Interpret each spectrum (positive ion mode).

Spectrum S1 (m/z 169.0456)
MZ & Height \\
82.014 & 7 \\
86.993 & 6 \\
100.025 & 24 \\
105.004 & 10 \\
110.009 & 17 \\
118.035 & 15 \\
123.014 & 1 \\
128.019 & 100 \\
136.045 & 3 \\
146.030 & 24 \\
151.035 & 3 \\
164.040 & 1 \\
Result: Reads as magnesium adduct ion (MgC5H9N2O3+). Observed at 33 s.

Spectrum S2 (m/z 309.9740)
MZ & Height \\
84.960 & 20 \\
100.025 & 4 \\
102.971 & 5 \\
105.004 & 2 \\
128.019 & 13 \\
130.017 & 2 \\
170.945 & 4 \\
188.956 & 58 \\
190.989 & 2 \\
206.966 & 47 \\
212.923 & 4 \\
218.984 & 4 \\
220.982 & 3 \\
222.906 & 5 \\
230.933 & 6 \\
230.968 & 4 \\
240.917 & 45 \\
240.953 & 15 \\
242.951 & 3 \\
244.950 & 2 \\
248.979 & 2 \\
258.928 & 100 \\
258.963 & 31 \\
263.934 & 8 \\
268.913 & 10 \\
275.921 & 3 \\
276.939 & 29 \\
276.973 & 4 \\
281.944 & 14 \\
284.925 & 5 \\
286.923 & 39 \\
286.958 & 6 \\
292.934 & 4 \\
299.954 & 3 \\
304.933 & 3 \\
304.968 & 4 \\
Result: Reads as inorganic or metal-containing ion. Observed at 34 s.

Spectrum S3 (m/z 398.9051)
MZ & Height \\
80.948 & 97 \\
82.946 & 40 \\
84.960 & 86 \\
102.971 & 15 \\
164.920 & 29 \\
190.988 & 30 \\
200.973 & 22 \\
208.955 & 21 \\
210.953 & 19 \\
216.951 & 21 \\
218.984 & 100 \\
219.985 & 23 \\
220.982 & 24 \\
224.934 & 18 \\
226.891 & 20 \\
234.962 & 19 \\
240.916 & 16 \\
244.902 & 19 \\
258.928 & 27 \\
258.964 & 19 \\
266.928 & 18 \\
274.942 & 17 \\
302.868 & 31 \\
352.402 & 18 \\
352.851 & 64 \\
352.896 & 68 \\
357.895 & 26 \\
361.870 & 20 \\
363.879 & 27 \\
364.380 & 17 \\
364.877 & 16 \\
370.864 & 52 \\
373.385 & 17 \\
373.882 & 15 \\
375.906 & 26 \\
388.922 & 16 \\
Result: Reads as inorganic or metal-containing ion. Observed at 34 s.

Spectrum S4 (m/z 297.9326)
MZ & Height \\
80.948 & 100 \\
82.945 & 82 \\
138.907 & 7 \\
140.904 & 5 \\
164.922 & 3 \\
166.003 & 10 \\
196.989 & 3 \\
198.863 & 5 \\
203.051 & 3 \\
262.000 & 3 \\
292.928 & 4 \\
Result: Reads as inorganic or metal-containing ion. Observed at 36 s.

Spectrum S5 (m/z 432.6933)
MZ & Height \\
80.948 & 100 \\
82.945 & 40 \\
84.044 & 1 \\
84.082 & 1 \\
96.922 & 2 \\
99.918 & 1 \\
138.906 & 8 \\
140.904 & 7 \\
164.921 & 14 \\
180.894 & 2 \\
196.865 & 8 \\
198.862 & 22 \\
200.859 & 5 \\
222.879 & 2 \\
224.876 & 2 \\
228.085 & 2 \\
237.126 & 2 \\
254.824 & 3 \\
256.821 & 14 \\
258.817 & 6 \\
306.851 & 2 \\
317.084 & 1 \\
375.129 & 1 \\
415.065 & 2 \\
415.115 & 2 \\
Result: Reads as inorganic or metal-containing ion. Observed at 38 s.

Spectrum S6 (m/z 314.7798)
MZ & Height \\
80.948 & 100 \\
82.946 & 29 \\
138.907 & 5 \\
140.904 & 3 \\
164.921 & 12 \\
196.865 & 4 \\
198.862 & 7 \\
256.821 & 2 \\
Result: Reads as inorganic or metal-containing ion. Observed at 39 s.

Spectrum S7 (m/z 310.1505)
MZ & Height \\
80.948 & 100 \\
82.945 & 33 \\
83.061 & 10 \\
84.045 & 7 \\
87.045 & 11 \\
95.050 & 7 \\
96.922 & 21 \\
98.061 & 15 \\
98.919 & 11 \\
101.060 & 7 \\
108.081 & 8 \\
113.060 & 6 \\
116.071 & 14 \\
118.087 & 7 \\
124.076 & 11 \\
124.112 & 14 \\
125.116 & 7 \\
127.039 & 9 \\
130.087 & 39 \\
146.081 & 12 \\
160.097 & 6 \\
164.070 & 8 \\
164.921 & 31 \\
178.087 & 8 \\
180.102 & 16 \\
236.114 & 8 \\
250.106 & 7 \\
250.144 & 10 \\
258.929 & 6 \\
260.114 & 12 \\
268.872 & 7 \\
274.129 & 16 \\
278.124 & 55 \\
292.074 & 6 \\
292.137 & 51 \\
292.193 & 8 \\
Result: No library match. Formula: undetermined. Precursor loses 2 H2O to 274.129, C6H12O6 to 130.087. Low-mass fragments fit 160.097 C7H14NO3+, 146.081 C6H12NO3+, 130.087 C6H12NO2+, 116.071 C5H10NO2+, 113.060 C6H9O2+, 108.081 C7H10N+, 98.061 C5H8NO+, 87.045 C4H7O2+, 84.045 C4H6NO+. Observed at 40 s.

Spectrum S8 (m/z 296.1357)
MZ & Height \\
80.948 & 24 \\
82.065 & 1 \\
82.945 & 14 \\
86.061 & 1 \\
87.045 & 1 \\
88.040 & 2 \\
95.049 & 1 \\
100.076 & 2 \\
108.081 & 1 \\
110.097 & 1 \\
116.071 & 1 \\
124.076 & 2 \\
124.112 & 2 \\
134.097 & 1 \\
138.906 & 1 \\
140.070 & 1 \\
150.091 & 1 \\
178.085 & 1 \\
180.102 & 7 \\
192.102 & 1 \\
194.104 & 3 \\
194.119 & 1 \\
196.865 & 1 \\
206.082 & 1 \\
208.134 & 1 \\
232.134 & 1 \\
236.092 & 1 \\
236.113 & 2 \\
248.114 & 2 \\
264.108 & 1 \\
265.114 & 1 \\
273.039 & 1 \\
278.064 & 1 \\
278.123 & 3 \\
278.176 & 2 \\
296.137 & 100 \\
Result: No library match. Formula: undetermined. Low-mass fragments fit 124.112 C8H14N+, 124.076 C7H10NO+, 100.076 C5H10NO+, 88.040 C3H6NO2+, 87.045 C4H7O2+. Observed at 40 s.

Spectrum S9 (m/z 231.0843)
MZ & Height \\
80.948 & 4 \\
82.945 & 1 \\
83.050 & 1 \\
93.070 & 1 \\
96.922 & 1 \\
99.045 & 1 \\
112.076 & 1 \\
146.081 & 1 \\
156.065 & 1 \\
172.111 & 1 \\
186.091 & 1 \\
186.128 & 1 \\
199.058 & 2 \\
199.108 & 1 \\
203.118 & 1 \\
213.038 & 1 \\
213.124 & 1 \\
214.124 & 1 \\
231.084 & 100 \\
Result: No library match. Formula: undetermined. Precursor loses CH4O to 199.058. Low-mass fragments fit 156.065 C7H10NO3+, 112.076 C6H10NO+, 93.070 C7H9+. Observed at 41 s.

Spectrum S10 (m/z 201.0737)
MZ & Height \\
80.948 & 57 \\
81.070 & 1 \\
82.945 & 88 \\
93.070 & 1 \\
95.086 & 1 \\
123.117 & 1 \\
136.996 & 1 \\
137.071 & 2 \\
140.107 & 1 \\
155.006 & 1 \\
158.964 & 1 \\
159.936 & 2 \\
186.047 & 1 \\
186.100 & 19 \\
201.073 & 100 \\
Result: Best ion formula, uncertain: C7H14NaO5+. A better scan would help confirm this. Some main peaks are unassigned, so the spectrum may be mixed. Observed at 41 s.

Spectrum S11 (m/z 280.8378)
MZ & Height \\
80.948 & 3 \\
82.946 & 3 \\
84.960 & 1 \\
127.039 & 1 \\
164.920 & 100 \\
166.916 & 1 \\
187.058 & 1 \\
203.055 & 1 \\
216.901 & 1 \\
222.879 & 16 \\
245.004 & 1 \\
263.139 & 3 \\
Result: Reads as inorganic or metal-containing ion. Observed at 44 s.

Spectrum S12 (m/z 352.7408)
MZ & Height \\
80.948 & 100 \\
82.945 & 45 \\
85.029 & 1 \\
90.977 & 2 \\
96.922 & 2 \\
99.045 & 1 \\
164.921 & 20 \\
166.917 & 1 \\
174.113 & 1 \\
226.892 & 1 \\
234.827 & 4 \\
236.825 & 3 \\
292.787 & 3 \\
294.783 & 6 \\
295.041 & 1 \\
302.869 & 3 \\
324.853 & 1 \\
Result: Reads as inorganic or metal-containing ion. Observed at 45 s.

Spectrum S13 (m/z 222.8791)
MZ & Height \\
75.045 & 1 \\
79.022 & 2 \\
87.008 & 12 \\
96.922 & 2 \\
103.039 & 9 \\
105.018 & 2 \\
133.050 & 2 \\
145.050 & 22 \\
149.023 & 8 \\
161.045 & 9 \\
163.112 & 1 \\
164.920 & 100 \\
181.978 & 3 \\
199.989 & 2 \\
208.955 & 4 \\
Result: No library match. Formula: undetermined. Observed at 47 s.

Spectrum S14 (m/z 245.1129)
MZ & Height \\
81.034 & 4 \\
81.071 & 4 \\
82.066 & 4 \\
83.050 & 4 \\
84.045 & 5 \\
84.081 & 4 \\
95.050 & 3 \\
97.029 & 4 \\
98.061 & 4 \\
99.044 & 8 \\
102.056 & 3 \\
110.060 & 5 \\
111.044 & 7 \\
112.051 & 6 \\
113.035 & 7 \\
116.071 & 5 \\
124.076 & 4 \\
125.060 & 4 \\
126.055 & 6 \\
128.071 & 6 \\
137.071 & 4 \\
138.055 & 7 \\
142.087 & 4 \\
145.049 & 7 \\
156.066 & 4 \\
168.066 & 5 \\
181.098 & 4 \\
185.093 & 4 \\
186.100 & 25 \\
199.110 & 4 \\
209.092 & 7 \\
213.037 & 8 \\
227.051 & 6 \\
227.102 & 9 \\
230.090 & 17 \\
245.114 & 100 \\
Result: Best ion formula, uncertain: C10H17N2O5+. Observed at 50 s.
Ranked candidates for C10H16N2O5 [M+H]+: Palythine, COC1=C(N)CC(O)(CO)CC1=NCC(=O)O: 0.29; none of these: 0.71
Peak assignments: 81.034: C5H5O+; 81.071: C6H9+; 82.066: C5H8N+; 83.050: C5H7O+; 84.045: C4H6NO+; 84.081: C5H10N+; 95.050: C6H7O+; 97.029: C5H5O2+; 98.061: C5H8NO+; 99.044: C5H7O2+; 102.056: C4H8NO2+; 110.060: C6H8NO+; 111.044: C6H7O2+; 113.035: C4H5N2O2+; 116.071: C5H10NO2+; 124.076: C7H10NO+; 125.060: C7H9O2+; 126.055: C6H8NO2+; 128.071: C6H10NO2+; 137.071: C7H9N2O+; 138.055: C7H8NO2+; 142.087: C7H12NO2+; 145.049: C6H9O4+; 156.066: C7H10NO3+ (loss of C3H7NO2); 168.066: C8H10NO3+ (loss of C2H7NO2); 181.098: C9H13N2O2+ (loss of CH2O2 + H2O); 185.093: C8H13N2O3+ (loss of C2H4O2); 209.092: C10H13N2O3+ (loss of 2 H2O); 230.090: C9H14N2O5+•; 245.114: C10H17N2O5+ (precursor)

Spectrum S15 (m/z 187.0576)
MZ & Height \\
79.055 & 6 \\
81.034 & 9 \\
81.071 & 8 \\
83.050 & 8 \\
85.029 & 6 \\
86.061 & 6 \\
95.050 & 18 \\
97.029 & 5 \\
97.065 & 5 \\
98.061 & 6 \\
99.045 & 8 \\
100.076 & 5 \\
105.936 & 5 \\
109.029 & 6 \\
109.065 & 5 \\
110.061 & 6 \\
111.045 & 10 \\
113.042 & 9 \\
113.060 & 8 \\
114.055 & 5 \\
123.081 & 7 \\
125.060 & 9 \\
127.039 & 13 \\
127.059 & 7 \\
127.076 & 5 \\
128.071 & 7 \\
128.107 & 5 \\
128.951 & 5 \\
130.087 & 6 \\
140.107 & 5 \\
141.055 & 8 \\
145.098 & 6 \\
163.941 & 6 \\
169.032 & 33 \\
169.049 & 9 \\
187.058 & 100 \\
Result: C6H12NaO5+; most likely C6H12O5 as [M+Na]+. No structure assigned. Observed at 56 s.

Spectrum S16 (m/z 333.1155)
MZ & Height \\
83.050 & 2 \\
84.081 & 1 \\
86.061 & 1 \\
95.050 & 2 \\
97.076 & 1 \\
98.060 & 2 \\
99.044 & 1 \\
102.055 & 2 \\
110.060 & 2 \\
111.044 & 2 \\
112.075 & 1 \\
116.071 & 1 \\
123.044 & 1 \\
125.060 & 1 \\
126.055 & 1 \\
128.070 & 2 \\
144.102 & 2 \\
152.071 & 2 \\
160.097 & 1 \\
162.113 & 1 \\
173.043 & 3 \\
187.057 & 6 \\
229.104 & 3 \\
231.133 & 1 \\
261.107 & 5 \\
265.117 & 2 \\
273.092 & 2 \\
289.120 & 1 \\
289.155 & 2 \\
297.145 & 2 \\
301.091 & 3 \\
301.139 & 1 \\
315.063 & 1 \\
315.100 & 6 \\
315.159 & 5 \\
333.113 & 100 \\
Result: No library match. Formula: undetermined. Precursor loses CH4O to 301.091, C6H10O4 to 187.057. Low-mass fragments fit 162.113 C7H16NO3+, 160.097 C7H14NO3+, 152.071 C8H10NO2+, 128.070 C6H10NO2+, 126.055 C6H8NO2+, 125.060 C7H9O2+, 123.044 C7H7O2+, 116.071 C5H10NO2+, 112.075 C6H10NO+, 111.044 C6H7O2+, 110.060 C6H8NO+, 102.055 C4H8NO2+, 99.044 C5H7O2+, 98.060 C5H8NO+, 97.076 C5H9N2+, 95.050 C6H7O+, 86.061 C4H8NO+, 84.081 C5H10N+, 83.050 C5H7O+. Observed at 57 s.

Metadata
Source given for the study: environmental samples
Instrument: Q Exactive
Time: 20 h
Storage ph: 2
Setting: coastal seawater pier
Dose: 1 ng
Material: seawater extracted on PPL resin
Treatment: xenobiotic mix spike
Study: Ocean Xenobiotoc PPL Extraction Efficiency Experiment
